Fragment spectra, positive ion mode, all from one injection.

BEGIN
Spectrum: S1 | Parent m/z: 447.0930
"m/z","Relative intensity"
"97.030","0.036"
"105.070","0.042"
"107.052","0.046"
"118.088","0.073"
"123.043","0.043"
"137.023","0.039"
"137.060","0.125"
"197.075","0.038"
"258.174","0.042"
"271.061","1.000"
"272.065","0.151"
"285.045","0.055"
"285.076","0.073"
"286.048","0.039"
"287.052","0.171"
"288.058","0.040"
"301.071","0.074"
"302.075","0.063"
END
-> [M+H]+ of C21H18O11; probably apigenin-7-O-glucuronide, O=C(O)C1OC(Oc2cc(O)c3c(=O)cc(-c4ccc(O)cc4)oc3c2)C(O)C(O)C1O or a near isomer. Likely class: Flavonoids. Eluted at 223 s.
Peaks:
301.071 C16H13O6+
285.076 C16H13O5+
271.061 C15H11O5+
137.060 C8H9O2+
105.070 C8H9+
Ranked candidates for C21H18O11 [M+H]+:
apigenin-7-O-glucuronide, O=C(O)C1OC(Oc2cc(O)c3c(=O)cc(-c4ccc(O)cc4)oc3c2)C(O)C(O)C1O, p=17%
baicalin, O=C(O)C1OC(Oc2cc3oc(-c4ccccc4)cc(=O)c3c(O)c2O)C(O)C(O)C1O, p=8%
other, p=75%

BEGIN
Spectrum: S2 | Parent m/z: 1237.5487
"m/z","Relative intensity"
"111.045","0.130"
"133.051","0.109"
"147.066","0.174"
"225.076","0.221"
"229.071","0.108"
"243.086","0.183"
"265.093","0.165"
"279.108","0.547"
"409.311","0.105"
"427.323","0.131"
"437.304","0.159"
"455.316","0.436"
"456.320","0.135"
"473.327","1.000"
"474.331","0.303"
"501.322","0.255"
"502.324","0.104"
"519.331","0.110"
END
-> Likely formula C57H88O29 ([M+H]+, ion C57H89O29+). Likely class: Prenol lipids. Eluted at 254 s.
Peaks:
519.331 C37H43O2+
501.322 C30H45O6+
473.327 C29H45O5+
455.316 C29H43O4+
427.323 C28H43O3+
409.311 C28H41O2+
279.108 C11H19O8+
265.093 C10H17O8+
243.086 C11H15O6+
229.071 C10H13O6+
225.076 C11H13O5+
147.066 C6H11O4+
133.051 C5H9O4+
111.045 C6H7O2+
Ranked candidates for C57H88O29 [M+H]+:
CC1OC(OC2C(OC(=O)C34CCC(C)(C)CC3C3=CCC5C6(C)CC(O)C(OC7OC(C(=O)O)C(O)C(O)C7O)C(C)(C(=O)O)C6CCC5(C)C3(C)CC4O)OCC(O)C2O)C(O)C(O)C1OC1OCC(O)C(OC2OCC(O)(CO)C2O)C1O (in silico), p=5%
CC1OC(OC2C(OC(=O)C34CCC(C)(C)CC3C3=CCC5C6(C)CC(O)C(OC7OC(C(=O)O)C(O)C(O)C7O)C(C)(C(=O)O)C6CCC5(C)C3(C)CC4O)OCC(O)C2O)C(O)C(OC2OCC(O)(CO)C2O)C1OC1OCC(O)C(O)C1O, p=4%
CC1OC(OC2C(OC(=O)C34CCC(C)(C)CC3C3=CCC5C6(C)CC(O)C(OC7OC(C(=O)O)C(O)C(O)C7O)C(C)(C(=O)O)C6CCC5(C)C3(C)CC4O)OCC(O)C2O)C(O)C(OC2OCC(O)C(O)C2O)C1OC1OCC(O)C(O)C1O, p=3%
other, p=88%

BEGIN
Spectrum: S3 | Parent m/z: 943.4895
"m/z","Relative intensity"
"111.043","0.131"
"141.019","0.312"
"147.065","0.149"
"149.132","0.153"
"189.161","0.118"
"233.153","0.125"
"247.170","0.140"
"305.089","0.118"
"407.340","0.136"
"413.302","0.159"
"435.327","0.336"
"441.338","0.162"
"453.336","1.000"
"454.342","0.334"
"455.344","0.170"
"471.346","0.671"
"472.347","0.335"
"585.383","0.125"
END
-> Tentative composition C47H75O19+. This scan alone may not settle the call. Eluted at 245 s.

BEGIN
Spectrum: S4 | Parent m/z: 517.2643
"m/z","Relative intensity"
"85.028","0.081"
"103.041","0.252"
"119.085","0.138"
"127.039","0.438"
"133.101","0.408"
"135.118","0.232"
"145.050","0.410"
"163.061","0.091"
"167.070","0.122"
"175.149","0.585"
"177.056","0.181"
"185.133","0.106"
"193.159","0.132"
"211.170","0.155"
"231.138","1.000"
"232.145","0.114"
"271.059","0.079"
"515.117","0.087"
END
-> Tentative composition C25H41O11+. This scan alone may not settle the call. Eluted at 237 s.
Peaks:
231.138 C15H19O2+
211.170 C13H23O2+
193.159 C13H21O+
185.133 C14H17+
177.056 C10H9O3+
175.149 C13H19+
167.070 C9H11O3+
163.061 C6H11O5+
145.050 C6H9O4+
135.118 C10H15+
133.101 C10H13+
127.039 C6H7O3+
119.085 C9H11+
103.041 C4H7O3+

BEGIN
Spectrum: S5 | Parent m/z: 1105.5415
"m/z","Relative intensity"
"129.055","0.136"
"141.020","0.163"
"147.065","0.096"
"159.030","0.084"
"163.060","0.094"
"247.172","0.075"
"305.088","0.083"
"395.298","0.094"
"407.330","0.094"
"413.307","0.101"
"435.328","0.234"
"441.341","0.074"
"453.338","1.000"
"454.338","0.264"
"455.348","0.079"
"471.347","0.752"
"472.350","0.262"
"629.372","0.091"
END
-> [M+H]+ of C53H84O24; a weak lead is CC1OC(OC2C(OC3C(OC4CCC5(C)C(CCC6(C)C5CC=C5C7CC(C)(C(=O)OC8OC(CO)C(O)C(O)C8O)CC(O)C7(C)CCC56C)C4(C)CO)OC(C(=O)O)C(O)C3O)OCC(O)C2O)C(O)C(O)C1O or something close to it. Eluted at 245 s.
Peaks:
629.372 C36H53O9+
471.347 C30H47O4+
453.338 C30H45O3+
441.341 C29H45O3+
435.328 C30H43O2+
413.307 C27H41O3+
395.298 C27H39O2+
305.088 C12H17O9+
247.172 C16H23O2+
163.060 C6H11O5+
159.030 C6H7O5+
141.020 C6H5O4+
129.055 C6H9O3+

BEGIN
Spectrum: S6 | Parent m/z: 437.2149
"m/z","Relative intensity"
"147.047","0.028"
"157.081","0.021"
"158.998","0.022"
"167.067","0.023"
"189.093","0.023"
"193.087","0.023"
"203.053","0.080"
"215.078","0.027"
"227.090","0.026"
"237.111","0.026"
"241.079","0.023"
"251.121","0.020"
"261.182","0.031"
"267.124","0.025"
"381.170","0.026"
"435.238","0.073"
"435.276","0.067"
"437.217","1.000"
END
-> Tentative composition C21H34NaO8+. Eluted at 237 s.

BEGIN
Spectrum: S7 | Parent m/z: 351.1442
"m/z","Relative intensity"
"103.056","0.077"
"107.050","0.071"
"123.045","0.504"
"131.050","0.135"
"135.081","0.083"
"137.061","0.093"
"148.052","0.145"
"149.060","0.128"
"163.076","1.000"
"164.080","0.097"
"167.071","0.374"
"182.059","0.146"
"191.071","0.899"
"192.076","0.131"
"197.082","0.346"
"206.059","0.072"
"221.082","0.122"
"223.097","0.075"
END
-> Likely formula C18H22O7 ([M+H]+, ion C18H23O7+). Eluted at 224 s.
Peaks:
223.097 C12H15O4+
221.082 C12H13O4+
197.082 C10H13O4+
191.071 C11H11O3+
182.059 C9H10O4+•
167.071 C9H11O3+
163.076 C10H11O2+
149.060 C9H9O2+
148.052 C9H8O2+•
137.061 C8H9O2+
135.081 C9H11O+
131.050 C9H7O+
123.045 C7H7O2+
107.050 C7H7O+
103.056 C8H7+

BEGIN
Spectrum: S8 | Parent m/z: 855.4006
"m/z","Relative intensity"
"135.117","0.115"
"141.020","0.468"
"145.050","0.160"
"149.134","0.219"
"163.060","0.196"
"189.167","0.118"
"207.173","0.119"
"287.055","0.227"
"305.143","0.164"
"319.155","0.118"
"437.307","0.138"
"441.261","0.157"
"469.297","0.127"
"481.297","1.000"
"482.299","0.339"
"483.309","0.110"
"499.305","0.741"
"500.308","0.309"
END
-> Tentative composition C42H63O18+. Eluted at 250 s.
Peaks:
481.297 C30H41O5+
469.297 C29H41O5+
441.261 C34H33+
437.307 C29H41O3+
319.155 C18H23O5+
287.055 C15H11O6+
163.060 C6H11O5+
149.134 C11H17+
145.050 C6H9O4+
141.020 C6H5O4+
135.117 C10H15+

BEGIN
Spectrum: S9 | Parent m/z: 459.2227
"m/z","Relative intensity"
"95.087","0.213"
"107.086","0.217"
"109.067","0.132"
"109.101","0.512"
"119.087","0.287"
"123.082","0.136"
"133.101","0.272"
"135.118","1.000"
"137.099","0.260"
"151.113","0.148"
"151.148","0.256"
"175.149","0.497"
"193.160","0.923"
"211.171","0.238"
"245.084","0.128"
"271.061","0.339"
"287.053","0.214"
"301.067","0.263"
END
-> [M+H]+ of C22H34O10; a weak lead is CC1=CC(=O)CC(C)(C)C1CCC(C)OC1OC(COC(=O)CC(=O)O)C(O)C(O)C1O or something close to it. Likely class: Fatty Acyls. Eluted at 232 s.
Peaks:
211.171 C13H23O2+
193.160 C13H21O+
175.149 C13H19+
151.148 C11H19+
151.113 C10H15O+
135.118 C10H15+
123.082 C8H11O+
109.101 C8H13+
107.086 C8H11+
95.087 C7H11+
Ranked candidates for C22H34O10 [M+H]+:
CC1=CC(=O)CC(C)(C)C1CCC(C)OC1OC(COC(=O)CC(=O)O)C(O)C(O)C1O, p=65%
other, p=35%

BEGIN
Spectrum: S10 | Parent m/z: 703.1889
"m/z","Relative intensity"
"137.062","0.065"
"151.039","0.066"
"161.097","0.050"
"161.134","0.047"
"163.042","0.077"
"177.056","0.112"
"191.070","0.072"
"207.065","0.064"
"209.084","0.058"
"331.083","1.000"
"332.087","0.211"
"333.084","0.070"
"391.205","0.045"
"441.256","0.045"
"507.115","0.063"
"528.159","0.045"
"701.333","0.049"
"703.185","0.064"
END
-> Tentative composition C33H35O17+. Eluted at 240 s.
Peaks:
703.185 C33H35O17+ precursor
507.115 C23H23O13+
333.084 C13H17O10+
331.083 C17H15O7+
207.065 C11H11O4+
177.056 C10H9O3+
161.134 C12H17+
161.097 C11H13O+

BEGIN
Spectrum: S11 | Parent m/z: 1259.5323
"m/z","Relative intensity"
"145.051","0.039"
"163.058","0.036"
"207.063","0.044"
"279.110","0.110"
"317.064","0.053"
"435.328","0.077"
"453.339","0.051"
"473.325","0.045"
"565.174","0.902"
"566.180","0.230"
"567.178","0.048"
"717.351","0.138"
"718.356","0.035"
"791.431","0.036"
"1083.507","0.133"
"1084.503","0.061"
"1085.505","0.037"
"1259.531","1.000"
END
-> Likely formula C57H88O29 ([M+Na]+, ion C57H88NaO29+). Some main peaks are unassigned, so the spectrum may be mixed. Eluted at 255 s.

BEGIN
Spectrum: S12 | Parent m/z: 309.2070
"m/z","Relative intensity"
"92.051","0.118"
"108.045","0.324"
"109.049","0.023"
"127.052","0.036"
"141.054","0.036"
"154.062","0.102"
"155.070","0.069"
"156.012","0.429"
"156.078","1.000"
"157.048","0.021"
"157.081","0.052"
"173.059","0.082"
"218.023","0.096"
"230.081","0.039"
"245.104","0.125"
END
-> Small ions: 92.051 C6H6N+. Eluted at 234 s.

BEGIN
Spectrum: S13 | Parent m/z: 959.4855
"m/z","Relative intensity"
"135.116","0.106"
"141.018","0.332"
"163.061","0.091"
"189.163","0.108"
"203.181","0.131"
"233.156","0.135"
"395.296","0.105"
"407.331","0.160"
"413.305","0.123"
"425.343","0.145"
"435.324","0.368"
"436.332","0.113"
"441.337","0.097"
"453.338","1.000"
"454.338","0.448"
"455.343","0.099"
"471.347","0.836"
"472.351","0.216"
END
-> [M+H]+ of C47H74O20; a weak lead is CC1(C)CCC2(C(=O)OC3OC(CO)C(O)C(O)C3O)CCC3(C)C(=CCC4C5(C)CC(O)C(OC6OC(C(=O)O)C(O)C(OC7OCC(O)C(O)C7O)C6O)C(C)(CO)C5CCC43C)C2C1 or something close to it. Eluted at 246 s.
Peaks:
471.347 C30H47O4+
453.338 C30H45O3+
441.337 C29H45O3+
425.343 C29H45O2+
413.305 C27H41O3+
407.331 C29H43O+
395.296 C27H39O2+
233.156 C15H21O2+
203.181 C15H23+
163.061 C6H11O5+
141.018 C6H5O4+
Ranked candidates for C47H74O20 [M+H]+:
CC1(C)CCC2(C(=O)OC3OC(CO)C(O)C(O)C3O)CCC3(C)C(=CCC4C5(C)CC(O)C(OC6OC(C(=O)O)C(O)C(OC7OCC(O)C(O)C7O)C6O)C(C)(CO)C5CCC43C)C2C1, p=10%
other, p=90%

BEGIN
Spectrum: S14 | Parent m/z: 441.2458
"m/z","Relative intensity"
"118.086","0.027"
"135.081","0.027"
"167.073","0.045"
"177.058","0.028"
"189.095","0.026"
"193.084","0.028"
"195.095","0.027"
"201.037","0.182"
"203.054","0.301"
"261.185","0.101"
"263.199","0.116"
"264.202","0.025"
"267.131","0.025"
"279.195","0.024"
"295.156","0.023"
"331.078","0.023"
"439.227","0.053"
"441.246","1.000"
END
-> Tentative composition C21H38NaO8+. Eluted at 228 s.
Peaks:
441.246 C21H38NaO8+ precursor
279.195 C15H28NaO3+
263.199 C15H28NaO2+
261.185 C15H26NaO2+
203.054 C6H12NaO6+
201.037 C6H10NaO6+
193.084 C9H14NaO3+
135.081 C9H11O+

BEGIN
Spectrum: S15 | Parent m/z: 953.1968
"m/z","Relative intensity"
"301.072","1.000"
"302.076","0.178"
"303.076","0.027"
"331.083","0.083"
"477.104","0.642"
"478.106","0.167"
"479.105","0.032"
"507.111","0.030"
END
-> Tentative composition C44H41O24+. Eluted at 224 s.
Peaks:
477.104 C22H21O12+
331.083 C17H15O7+
301.072 C16H13O6+

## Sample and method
Sample origin: Ceratotherium simum simum
MS platform: maXis
Study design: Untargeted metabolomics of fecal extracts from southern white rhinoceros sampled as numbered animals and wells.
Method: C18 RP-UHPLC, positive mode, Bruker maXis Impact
Material: feces
Extract: methanol
Study: SD Zoo - TheWilds - Maxis
Keywords: Rhino, fecal
Repository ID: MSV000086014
